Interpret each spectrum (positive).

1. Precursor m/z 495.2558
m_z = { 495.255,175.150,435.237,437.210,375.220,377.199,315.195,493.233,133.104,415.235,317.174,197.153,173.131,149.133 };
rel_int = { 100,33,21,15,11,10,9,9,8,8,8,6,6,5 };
Tentative composition C24H40NaO9+. This scan alone may not settle the call. Confidence 0.77. Retention time: 316 s.
Peaks: 149.133 = C11H17+ | 175.150 = C13H19+ | 197.153 = C12H21O2+ | 315.195 = C18H28NaO3+ | 317.174 = C17H26NaO4+ | 375.220 = C22H31O5+ | 377.199 = C21H29O6+ | 415.235 = C21H35O8+ (loss of C3H5NaO) | 435.237 = C22H36NaO7+ (loss of C2H4O2) | 495.255 = C24H40NaO9+ precursor

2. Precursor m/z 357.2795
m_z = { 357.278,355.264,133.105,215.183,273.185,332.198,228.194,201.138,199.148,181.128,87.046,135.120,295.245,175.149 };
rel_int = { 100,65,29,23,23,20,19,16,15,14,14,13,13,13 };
Tentative composition C24H37O2+. Retention time: 316 s.

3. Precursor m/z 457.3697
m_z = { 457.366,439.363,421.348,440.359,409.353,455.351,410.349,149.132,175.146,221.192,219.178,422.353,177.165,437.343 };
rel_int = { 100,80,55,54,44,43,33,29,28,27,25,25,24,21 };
Tentative composition C30H49O3+. Retention time: 317 s.

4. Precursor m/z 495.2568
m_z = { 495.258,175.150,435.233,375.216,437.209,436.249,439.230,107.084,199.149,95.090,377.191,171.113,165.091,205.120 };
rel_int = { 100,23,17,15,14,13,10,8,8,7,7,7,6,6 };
Tentative composition C24H40NaO9+. This scan alone may not settle the call. Retention time: 318 s.

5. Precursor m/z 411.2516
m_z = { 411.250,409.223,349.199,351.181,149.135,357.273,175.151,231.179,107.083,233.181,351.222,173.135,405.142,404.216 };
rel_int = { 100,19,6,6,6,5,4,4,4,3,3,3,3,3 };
Tentative composition C24H36NaO4+. This scan alone may not settle the call. Retention time: 318 s.

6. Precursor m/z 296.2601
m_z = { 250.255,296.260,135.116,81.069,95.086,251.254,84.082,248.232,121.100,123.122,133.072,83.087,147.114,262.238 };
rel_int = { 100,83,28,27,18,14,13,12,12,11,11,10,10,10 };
Tentative composition C18H34NO2+. Retention time: 319 s.

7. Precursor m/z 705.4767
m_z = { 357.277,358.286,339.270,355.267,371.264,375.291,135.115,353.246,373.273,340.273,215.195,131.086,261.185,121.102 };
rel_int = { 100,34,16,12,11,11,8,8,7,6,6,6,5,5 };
Small ions: 131.086 C10H11+, 121.102 C9H13+. Formula: undetermined. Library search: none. Retention time: 319 s.

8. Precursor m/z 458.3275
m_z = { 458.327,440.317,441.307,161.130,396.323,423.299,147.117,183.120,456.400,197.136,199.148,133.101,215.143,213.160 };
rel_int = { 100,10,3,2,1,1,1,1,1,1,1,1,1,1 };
The ion is C28H44NO4+. Retention time: 321 s.

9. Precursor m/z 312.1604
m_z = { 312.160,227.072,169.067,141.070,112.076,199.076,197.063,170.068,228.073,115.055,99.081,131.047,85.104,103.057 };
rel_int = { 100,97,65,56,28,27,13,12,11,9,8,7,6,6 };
Tentatively Piperettine, O=C(C=CC=CC=Cc1ccc2c(c1)OCO2)N1CCCCC1 (C19H21NO3, [M+H]+). This scan alone may not settle the call. Confidence 0.66. Retention time: 321 s.
Possible structures for C19H21NO3 [M+H]+ (probability): Piperettine, O=C(C=CC=CC=Cc1ccc2c(c1)OCO2)N1CCCCC1 66% | not listed 34%
Peaks: 99.081 = C6H11O+ | 112.076 = C6H10NO+ | 115.055 = C9H7+ | 141.070 = C11H9+ | 199.076 = C13H11O2+ | 227.072 = C14H11O3+ (loss of C5H11N) | 312.160 = C19H22NO3+ precursor

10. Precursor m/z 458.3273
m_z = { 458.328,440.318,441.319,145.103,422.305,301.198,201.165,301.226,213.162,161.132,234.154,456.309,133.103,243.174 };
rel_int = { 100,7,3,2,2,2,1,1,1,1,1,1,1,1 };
C28H44NO4+; most likely C28H43NO4 as [M+H]+. No structure assigned. Confidence 0.72. Retention time: 322 s.
Peaks: 161.132 = C12H17+ | 201.165 = C15H21+ | 243.174 = C17H23O+ | 422.305 = C28H40NO2+ (loss of 2 H2O) | 440.318 = C28H42NO3+ (loss of H2O) | 458.328 = C28H44NO4+ precursor

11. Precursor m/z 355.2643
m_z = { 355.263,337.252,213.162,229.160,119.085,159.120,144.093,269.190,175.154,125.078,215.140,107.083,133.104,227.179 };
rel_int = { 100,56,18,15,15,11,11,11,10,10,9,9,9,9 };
Tentative composition C24H35O2+. Retention time: 322 s.

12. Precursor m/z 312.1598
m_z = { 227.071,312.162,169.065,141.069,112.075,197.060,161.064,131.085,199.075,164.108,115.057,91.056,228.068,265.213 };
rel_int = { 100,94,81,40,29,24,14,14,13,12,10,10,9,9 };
Tentatively Piperettine, O=C(C=CC=CC=Cc1ccc2c(c1)OCO2)N1CCCCC1 (C19H21NO3, [M+H]+). This scan alone may not settle the call. Confidence 0.66. Retention time: 322 s.
Possible structures for C19H21NO3 [M+H]+ (probability): Piperettine, O=C(C=CC=CC=Cc1ccc2c(c1)OCO2)N1CCCCC1 66% | not listed 34%
Peaks: 164.108 = C10H14NO+ | 169.065 = C12H9O+ | 197.060 = C13H9O2+ | 199.075 = C13H11O2+ | 227.071 = C14H11O3+ (loss of C5H11N) | 312.162 = C19H22NO3+ precursor

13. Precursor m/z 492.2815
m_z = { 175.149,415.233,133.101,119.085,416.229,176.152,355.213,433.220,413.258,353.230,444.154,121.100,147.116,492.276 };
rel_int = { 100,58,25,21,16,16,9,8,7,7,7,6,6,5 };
C23H42NO10+; most likely C23H38O10 as [M+NH4]+. No structure assigned. Likely class: Carboxylic acids and derivatives. Confidence 0.80. Retention time: 323 s.
Possible structures for C23H38O10 [M+NH4]+ (probability): (4,6,7,9-tetraacetyloxy-5-propyldecan-2-yl) acetate, CCCC(C(CC(C)OC(C)=O)OC(C)=O)C(OC(C)=O)C(CC(C)OC(C)=O)OC(C)=O 9% | CCCC(CC(CC(CC(CC(C)OC(C)=O)OC(C)=O)OC(C)=O)OC(C)=O)OC(C)=O (in silico) 5% | not listed 86%
Peaks: 119.085 = C9H11+ | 133.101 = C10H13+ | 175.149 = C13H19+ | 355.213 = C19H31O6+ | 415.233 = C21H35O8+ (loss of C2H7NO2) | 416.229 = C20H34NO8+ (loss of C3H8O2) | 492.276 = C23H42NO10+ precursor

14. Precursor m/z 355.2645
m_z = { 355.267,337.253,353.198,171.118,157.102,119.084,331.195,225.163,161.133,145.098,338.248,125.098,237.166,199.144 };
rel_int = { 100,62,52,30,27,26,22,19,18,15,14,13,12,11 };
Mass differences fit H2O to 337.253. Small ions: 171.118 C13H15+, 161.133 C12H17+, 157.102 C12H13+. Formula: undetermined. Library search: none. Retention time: 324 s.

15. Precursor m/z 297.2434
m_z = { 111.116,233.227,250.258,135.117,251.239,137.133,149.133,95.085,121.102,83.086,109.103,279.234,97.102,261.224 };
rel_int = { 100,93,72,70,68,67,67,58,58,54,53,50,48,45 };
C18H33O3+; most likely C18H32O3 as [M+H]+. No structure assigned. Confidence 0.77. Retention time: 324 s.
Peaks: 83.086 = C6H11+ | 95.085 = C7H11+ | 97.102 = C7H13+ | 111.116 = C8H15+ | 121.102 = C9H13+ | 135.117 = C10H15+ | 137.133 = C10H17+ | 149.133 = C11H17+ | 233.227 = C17H29+ (loss of CH2O2 + H2O) | 251.239 = C17H31O+ (loss of CH2O2) | 279.234 = C18H31O2+ (loss of H2O)

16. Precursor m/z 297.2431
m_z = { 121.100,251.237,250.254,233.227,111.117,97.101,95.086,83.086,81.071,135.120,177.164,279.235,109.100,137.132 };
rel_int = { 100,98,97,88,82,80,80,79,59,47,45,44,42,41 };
C18H33O3+; most likely C18H32O3 as [M+H]+. No structure assigned. Retention time: 325 s.

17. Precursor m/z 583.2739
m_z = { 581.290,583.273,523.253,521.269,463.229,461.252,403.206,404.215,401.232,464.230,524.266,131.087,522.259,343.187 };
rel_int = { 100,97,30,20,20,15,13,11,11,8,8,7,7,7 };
Tentative composition C27H44NaO12+. This scan alone may not settle the call. Retention time: 325 s.

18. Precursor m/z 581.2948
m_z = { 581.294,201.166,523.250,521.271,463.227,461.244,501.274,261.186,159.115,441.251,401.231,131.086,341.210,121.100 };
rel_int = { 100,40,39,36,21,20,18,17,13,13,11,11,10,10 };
Tentative composition C28H46NaO11+. Confidence 0.52. Retention time: 325 s.
Peaks: 131.086 = C10H11+ | 261.186 = C17H25O2+ | 341.210 = C20H30NaO3+ | 401.231 = C22H34NaO5+ | 441.251 = C23H37O8+ | 521.271 = C26H42NaO9+ (loss of C2H4O2) | 523.250 = C25H40NaO10+ (loss of C3H6O) | 581.294 = C28H46NaO11+ precursor

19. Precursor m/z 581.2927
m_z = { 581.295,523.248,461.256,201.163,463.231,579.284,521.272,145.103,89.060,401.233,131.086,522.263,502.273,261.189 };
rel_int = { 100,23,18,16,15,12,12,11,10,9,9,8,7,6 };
Tentative composition C30H45O11+. This scan alone may not settle the call. Retention time: 326 s.

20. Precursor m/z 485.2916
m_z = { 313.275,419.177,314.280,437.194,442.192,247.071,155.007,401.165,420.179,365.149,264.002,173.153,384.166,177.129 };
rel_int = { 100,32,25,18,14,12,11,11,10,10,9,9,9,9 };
Tentative composition C26H45O6S+. This scan alone may not settle the call. Retention time: 327 s.

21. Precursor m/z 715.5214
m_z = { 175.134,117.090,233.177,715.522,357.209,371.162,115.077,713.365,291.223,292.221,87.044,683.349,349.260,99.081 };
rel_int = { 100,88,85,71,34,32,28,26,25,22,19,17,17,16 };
Likely PPG (12), CC(O)COC(C)COC(C)COC(C)COC(C)COC(C)COC(C)COC(C)COC(C)COC(C)COC(C)COC(C)CO (C36H74O13, [M+H]+). Retention time: 328 s.

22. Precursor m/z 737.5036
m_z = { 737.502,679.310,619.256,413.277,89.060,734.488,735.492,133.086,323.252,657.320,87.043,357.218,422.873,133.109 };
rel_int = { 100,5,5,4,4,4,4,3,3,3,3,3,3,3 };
Tentative composition C36H74NaO13+. This ion alone may not settle the call. Retention time: 328 s.

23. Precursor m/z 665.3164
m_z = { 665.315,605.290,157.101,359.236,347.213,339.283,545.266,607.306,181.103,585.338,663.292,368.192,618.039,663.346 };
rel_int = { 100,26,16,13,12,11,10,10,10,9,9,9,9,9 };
Tentative composition C32H50NaO13+. This scan alone may not settle the call. Retention time: 328 s.

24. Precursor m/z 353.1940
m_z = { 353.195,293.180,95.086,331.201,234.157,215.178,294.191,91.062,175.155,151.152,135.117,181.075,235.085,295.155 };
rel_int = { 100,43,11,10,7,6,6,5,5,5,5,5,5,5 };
The ion is C17H30NaO6+. This scan alone may not settle the call. Retention time: 328 s.

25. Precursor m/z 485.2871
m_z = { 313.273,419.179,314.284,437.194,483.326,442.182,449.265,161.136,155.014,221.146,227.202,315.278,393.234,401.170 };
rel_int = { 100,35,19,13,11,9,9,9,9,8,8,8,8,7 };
Probably LPG 16:0, C22H45O9P, as [M+H]+. Confidence 0.75. Retention time: 328 s.
Peaks: 227.202 = C14H27O2+ | 313.273 = C19H37O3+ | 449.265 = C22H42O7P+ (loss of 2 H2O)

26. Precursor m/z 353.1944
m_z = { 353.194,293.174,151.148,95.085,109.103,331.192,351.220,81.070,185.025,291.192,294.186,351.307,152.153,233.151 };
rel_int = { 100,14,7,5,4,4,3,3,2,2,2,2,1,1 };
Tentative composition C17H30NaO6+. Retention time: 329 s.

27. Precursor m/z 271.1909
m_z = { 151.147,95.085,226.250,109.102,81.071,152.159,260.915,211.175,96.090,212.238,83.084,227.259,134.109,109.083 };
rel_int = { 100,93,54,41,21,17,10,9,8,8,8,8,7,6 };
The ion is C15H27O4+. This scan alone may not settle the call. Retention time: 329 s.

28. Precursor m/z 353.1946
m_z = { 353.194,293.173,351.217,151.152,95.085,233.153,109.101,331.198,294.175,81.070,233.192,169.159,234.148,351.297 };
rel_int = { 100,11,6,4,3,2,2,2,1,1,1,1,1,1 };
The ion is C17H30NaO6+. This scan alone may not settle the call. Confidence 0.92. Retention time: 330 s.
Peaks: 81.070 = C6H9+ | 95.085 = C7H11+ | 109.101 = C8H13+ | 169.159 = C11H21O+ | 293.173 = C15H26NaO4+ (loss of C2H4O2) | 353.194 = C17H30NaO6+ precursor

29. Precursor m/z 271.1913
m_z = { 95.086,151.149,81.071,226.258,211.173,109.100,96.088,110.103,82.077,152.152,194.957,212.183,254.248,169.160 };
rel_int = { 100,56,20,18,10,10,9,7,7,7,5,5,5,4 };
C15H27O4+; most likely C15H26O4 as [M+H]+. No structure assigned. This scan alone may not settle the call. Confidence 0.80. Retention time: 330 s.
Peaks: 81.071 = C6H9+ | 95.086 = C7H11+ | 151.149 = C11H19+ | 169.160 = C11H21O+

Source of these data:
Species: Homo sapiens
MS platform: maXis
Preparation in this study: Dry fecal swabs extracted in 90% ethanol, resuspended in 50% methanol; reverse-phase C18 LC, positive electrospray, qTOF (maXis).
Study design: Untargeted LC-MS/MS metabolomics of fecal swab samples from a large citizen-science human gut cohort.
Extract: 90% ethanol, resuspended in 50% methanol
Clinical group: healthy
Material: feces
Project: AmericanGut3K dataset
